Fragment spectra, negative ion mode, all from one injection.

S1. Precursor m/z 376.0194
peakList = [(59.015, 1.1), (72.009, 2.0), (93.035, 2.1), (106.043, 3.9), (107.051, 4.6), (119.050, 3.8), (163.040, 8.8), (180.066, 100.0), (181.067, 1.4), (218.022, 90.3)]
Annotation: Ion formula probably C17H15BrNO4-. Retention time: 294 s.
Candidates for C17H16BrNO4 [M-H]-, with the chance of each: O=C(Cc1ccc(Br)cc1)NC(Cc1ccc(O)cc1)C(=O)O 9%; O=C(Cc1ccccc1Br)NC(Cc1ccc(O)cc1)C(=O)O (in silico) 9%; not listed 82%
Peaks: 107.051 = C7H7O-; 163.040 = C9H7O3-; 180.066 = C9H10NO3-

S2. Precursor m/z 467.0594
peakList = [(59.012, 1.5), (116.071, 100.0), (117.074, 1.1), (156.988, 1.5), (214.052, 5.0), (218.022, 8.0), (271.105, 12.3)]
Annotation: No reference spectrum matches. Candidate ion formulas, none certain: C19H19N2O8S2- (score 0.20, explains 94%); C14H21N4O8P2S- (score 0.09, explains 100%). Small ions: 116.071 C5H10NO2-. Retention time: 294 s.

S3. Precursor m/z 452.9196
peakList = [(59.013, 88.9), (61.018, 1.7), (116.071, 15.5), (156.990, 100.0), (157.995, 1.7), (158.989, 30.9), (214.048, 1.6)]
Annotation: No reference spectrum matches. No formula scored well. Small ions: 116.071 C5H10NO2-, 59.013 C2H3O2-. Retention time: 294 s.

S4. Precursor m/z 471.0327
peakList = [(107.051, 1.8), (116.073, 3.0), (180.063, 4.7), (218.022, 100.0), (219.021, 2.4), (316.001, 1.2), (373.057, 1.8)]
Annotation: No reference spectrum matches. Candidate ion formulas, none certain: C12H17N4O12P2- (score 0.63, explains 100%). Top candidate: [M-H]- of C12H18N4O12P2. Retention time: 296 s.

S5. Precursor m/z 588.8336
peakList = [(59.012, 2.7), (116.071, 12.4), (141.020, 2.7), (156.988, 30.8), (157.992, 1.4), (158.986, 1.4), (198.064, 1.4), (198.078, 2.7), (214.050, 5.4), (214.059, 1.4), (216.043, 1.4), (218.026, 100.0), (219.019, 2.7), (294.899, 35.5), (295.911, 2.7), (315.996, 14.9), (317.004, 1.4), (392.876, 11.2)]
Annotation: Likely salt cluster ion: C8H7O14ClF3Na4K2-. A better scan would help confirm this. Retention time: 296 s.

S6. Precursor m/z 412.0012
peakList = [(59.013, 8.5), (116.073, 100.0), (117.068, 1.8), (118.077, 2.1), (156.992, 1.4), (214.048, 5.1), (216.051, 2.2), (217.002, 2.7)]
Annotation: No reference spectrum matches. No formula scored well. Small ions: 116.073 C5H10NO2-, 59.013 C2H3O2-. Retention time: 296 s.

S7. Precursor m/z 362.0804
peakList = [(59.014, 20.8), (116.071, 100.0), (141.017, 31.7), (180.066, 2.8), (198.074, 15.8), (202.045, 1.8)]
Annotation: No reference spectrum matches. No formula scored well. Small ions: 116.071 C5H10NO2-, 59.014 C2H3O2-. Retention time: 298 s.

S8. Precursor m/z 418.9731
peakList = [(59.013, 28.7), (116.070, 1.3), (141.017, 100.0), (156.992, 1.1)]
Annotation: Likely salt cluster ion: C10H15O10Na2K2-. Retention time: 299 s.

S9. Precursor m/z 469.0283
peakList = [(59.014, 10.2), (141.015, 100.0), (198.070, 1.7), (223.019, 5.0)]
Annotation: Likely salt cluster ion: C12H18O12Na5-. Retention time: 299 s.

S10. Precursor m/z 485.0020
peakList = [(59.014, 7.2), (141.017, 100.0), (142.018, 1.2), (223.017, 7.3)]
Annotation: Likely salt cluster ion: C12H18O12Na4K-. Retention time: 299 s.

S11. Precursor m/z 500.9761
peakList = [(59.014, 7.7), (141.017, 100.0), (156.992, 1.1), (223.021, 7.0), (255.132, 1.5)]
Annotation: Likely salt cluster ion: C12H18O12Na3K2-. Retention time: 299 s.

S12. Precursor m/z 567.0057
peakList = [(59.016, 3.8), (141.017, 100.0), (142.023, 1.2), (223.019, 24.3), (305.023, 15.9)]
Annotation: Likely salt cluster ion: C12H21O16PNa5-. Retention time: 299 s.

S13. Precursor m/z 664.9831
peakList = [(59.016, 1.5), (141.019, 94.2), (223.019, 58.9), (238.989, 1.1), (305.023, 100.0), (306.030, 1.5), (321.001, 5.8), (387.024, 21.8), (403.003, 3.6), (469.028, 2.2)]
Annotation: Likely salt cluster ion: C16H24O16Na5K2-. Retention time: 299 s.

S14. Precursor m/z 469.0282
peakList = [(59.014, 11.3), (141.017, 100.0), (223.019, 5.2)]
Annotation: Likely salt cluster ion: C12H18O12Na5-. Retention time: 300 s.

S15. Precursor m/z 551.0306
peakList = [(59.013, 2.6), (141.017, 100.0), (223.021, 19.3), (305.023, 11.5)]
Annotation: Likely salt cluster ion: C14H21O14Na6-. Retention time: 300 s.

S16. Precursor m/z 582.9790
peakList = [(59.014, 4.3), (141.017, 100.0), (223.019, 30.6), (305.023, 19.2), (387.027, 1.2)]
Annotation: Likely salt cluster ion: C12H21O16PNa4K-. Retention time: 300 s.

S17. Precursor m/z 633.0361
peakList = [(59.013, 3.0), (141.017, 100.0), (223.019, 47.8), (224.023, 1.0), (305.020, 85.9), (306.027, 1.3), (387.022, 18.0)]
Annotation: Likely salt cluster ion: C16H24O16Na7-. Retention time: 300 s.

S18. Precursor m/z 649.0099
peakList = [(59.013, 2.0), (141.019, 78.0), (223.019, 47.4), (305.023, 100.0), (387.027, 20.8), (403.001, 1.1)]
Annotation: Likely salt cluster ion: C14H24O18PNa6-. Retention time: 300 s.

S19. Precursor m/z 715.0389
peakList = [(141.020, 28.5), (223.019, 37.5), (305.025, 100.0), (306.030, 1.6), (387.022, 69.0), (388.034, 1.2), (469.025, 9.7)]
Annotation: Likely salt cluster ion: C18H27O18Na8-. Retention time: 300 s.

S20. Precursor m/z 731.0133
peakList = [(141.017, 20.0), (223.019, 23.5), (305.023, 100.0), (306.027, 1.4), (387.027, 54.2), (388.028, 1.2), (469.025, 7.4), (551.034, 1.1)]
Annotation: Likely salt cluster ion: C16H27O20PNa7-. Retention time: 300 s.

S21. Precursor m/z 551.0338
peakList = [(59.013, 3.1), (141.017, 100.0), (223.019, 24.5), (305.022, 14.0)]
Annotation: Likely salt cluster ion: C14H21O14Na6-. Retention time: 300 s.

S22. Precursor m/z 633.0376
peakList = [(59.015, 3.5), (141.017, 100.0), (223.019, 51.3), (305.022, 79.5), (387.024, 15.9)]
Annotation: Likely salt cluster ion: C16H24O16Na7-. Retention time: 300 s.

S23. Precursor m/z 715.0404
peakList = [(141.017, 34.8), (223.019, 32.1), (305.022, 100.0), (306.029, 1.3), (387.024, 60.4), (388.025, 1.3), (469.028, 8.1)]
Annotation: Likely salt cluster ion: C18H27O18Na8-. Retention time: 300 s.

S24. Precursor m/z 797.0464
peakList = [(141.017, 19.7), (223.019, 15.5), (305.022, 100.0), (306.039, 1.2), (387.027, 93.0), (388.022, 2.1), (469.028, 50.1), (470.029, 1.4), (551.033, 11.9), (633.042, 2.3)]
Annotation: Likely salt cluster ion: C20H30O20Na9-. Retention time: 300 s.

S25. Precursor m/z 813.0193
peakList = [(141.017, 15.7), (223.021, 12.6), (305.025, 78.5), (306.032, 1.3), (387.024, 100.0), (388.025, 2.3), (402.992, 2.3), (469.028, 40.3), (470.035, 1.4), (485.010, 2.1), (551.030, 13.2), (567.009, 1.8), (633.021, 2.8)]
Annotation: Likely salt cluster ion: C20H30O20Na8K-. Retention time: 300 s.

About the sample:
Sample origin: Homo sapiens
MS platform: ABI Sciex 6600 TripleTOF
Material: Cultured cells
Strain: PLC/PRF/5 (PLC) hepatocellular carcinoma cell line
Genotype: circLARP2 knockout
Sample: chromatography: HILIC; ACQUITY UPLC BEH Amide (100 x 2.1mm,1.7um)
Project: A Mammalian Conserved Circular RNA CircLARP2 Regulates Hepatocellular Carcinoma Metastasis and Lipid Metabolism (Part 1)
